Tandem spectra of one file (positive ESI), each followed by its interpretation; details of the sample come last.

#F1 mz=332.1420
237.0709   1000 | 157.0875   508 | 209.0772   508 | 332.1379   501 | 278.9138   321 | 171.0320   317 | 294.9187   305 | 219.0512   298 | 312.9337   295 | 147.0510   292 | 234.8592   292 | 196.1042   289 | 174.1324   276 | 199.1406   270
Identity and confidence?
Ranked ion formulas (unconfirmed): C11H23N3NaO7+, score 0.13. Eluted at 1.5 min.

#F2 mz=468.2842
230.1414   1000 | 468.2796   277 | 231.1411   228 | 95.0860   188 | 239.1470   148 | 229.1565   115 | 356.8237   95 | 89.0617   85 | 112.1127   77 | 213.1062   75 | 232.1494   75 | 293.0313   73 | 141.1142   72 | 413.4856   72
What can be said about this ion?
By mass alone: 112.1127 C7H14N+, 89.0617 C4H9O2+. Eluted at 1.7 min.

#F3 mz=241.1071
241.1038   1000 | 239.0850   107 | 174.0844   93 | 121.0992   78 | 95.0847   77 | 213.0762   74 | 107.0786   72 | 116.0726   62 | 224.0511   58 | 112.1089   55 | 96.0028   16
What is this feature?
Mass differences fit C2H4 to 213.0762. By mass alone: 116.0726 C5H10NO2+. Eluted at 2.8 min.

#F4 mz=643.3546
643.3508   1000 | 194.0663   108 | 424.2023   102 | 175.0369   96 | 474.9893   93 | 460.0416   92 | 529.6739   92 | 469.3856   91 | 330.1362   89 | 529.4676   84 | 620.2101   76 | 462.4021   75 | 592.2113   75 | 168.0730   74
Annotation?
Tentative composition C27H56NaO15+. This ion alone may not settle the call. Eluted at 2.9 min.

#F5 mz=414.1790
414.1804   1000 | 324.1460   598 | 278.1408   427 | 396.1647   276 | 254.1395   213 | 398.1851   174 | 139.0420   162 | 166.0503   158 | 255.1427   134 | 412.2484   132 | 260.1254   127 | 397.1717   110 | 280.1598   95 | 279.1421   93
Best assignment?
Unassigned. Eluted at 3.0 min.

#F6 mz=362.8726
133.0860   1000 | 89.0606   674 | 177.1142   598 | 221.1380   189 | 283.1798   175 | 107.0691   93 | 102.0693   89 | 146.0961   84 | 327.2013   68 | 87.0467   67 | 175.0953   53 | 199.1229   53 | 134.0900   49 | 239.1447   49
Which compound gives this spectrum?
By mass alone: 107.0691 C4H11O3+, 89.0606 C4H9O2+. Possible markers: 89.0606 (polyethylene glycol unit). Eluted at 3.5 min.

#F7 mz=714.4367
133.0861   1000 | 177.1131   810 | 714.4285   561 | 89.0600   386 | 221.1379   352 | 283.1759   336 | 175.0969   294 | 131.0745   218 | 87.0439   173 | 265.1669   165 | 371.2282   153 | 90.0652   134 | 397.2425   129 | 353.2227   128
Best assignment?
By mass alone: 89.0600 C4H9O2+, 87.0439 C4H7O2+. Possible markers: 89.0600 (polyethylene glycol unit). Eluted at 3.8 min.

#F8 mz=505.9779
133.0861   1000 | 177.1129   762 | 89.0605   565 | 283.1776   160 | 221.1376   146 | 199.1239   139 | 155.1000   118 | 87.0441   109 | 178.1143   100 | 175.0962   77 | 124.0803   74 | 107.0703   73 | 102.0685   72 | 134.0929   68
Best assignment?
By mass alone: 89.0605 C4H9O2+, 87.0441 C4H7O2+. Possible markers: 89.0605 (polyethylene glycol unit). Eluted at 3.8 min.

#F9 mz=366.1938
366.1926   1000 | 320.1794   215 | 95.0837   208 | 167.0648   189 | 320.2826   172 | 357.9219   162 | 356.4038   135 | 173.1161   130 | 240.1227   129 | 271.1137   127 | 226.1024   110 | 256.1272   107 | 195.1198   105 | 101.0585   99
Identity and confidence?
No annotation. Eluted at 4.0 min.

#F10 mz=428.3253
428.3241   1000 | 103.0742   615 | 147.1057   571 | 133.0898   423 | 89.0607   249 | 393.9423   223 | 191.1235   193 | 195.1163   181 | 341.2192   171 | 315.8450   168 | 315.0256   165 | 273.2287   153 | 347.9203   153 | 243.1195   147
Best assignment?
By mass alone: 89.0607 C4H9O2+. Possible markers: 89.0607 (polyethylene glycol unit). Eluted at 4.2 min.

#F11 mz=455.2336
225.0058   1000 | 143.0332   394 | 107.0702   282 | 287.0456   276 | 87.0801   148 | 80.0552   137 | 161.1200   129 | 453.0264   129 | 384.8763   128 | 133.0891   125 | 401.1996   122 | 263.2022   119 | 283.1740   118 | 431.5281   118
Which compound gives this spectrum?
Mass differences fit 3 H2O to 401.1996. Eluted at 6.0 min.

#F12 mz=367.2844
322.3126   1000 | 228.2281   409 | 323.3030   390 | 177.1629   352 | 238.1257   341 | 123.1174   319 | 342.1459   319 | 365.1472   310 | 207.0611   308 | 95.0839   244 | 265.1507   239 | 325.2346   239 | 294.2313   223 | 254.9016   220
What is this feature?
Mass differences fit C3H6 to 325.2346. Eluted at 6.5 min.

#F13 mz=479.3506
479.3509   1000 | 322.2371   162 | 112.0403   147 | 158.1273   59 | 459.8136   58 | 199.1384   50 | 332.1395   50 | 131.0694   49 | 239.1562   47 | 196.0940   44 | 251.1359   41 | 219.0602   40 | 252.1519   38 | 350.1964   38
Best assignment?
By mass alone: 158.1273 C7H16N3O+, 112.0403 C5H6NO2+. Eluted at 6.7 min.

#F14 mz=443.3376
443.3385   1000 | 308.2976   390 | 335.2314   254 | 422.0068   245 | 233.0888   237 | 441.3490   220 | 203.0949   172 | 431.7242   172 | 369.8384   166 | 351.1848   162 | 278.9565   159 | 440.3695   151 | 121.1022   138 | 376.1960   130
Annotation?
By mass alone: 121.1022 C9H13+. Eluted at 6.7 min.

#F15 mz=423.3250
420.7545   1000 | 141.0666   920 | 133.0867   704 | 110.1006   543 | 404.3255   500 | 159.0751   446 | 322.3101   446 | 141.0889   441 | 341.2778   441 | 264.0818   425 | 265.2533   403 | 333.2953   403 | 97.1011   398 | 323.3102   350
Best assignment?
By mass alone: 97.1011 C7H13+. Eluted at 7.0 min.

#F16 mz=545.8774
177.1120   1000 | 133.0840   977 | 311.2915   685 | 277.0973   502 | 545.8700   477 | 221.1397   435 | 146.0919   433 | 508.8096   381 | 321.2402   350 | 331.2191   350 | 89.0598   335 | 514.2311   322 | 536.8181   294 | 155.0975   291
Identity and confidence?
By mass alone: 89.0598 C4H9O2+. Possible markers: 89.0598 (polyethylene glycol unit). Eluted at 7.1 min.

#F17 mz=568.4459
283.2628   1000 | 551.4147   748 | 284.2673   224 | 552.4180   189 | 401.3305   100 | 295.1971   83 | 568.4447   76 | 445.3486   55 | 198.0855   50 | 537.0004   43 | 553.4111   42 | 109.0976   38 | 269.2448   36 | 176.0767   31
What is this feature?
Tentative composition C29H62NO9+. A better scan would help confirm this. Eluted at 7.3 min.
Structure candidates for C29H58O9 [M+NH4]+, most likely first: CCCCCCCCCCCCCC(=O)OCCOCCOCCOCCOCCOCCOCCOC (in silico) 0.13; none of these 0.87
Peak formulas, by exact mass: 283.2628: C18H35O2+; 551.4147: C29H59O9+ (NH3 lost); 568.4447: precursor

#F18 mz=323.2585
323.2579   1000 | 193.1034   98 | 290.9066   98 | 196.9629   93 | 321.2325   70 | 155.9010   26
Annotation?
Tentative composition C18H36NaO3+. This ion alone may not settle the call. Eluted at 7.3 min.

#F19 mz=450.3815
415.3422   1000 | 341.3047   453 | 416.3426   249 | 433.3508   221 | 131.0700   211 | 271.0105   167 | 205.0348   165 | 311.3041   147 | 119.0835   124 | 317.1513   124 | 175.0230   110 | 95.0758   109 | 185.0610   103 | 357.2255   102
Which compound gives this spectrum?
C24H52NO6+; most likely C24H48O6 as [M+NH4]+. No structure assigned. Eluted at 7.4 min.
Structure candidates for C24H48O6 [M+NH4]+, most likely first: 3-(2,3-Dihydroxypropoxy)-2-hydroxypropyl stearate, CCCCCCCCCCCCCCCCCC(=O)OCC(O)COCC(O)CO 0.48; CC(C)CCCCCCCCCCCCCCC(=O)OCC(O)COCC(O)CO 0.09; none of these 0.43
Peak formulas, by exact mass: 131.0700: C6H11O3+; 341.3047: C21H41O3+ (C3H11NO3 lost); 415.3422: C24H47O5+ (H2O + NH3 lost); 433.3508: C24H49O6+ (NH3 lost)

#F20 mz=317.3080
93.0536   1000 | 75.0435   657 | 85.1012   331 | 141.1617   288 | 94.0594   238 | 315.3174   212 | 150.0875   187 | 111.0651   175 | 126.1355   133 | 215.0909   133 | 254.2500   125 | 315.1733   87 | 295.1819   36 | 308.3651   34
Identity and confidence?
Tentative composition C19H41O3+. A better scan would help confirm this. Eluted at 7.6 min.
Peak formulas, by exact mass: 75.0435: C3H7O2+; 85.1012: C6H13+; 93.0536: C3H9O3+

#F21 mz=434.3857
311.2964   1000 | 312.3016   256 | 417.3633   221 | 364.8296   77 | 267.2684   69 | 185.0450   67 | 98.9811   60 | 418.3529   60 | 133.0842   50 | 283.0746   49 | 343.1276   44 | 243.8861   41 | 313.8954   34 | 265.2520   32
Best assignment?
The ion is C24H52NO5+. Some main peaks are unassigned, so the spectrum may be mixed. Eluted at 8.2 min.

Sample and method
Source: Homo sapiens
Mass spectrometer: maXis
Method: C18 reverse phase, ESI positive, maXis
Extract: ethanol-water 1:1
Clinical group: healthy
Material: facial skin swab
Dataset: Shiseido skin samples
Tags: skin, beauty products
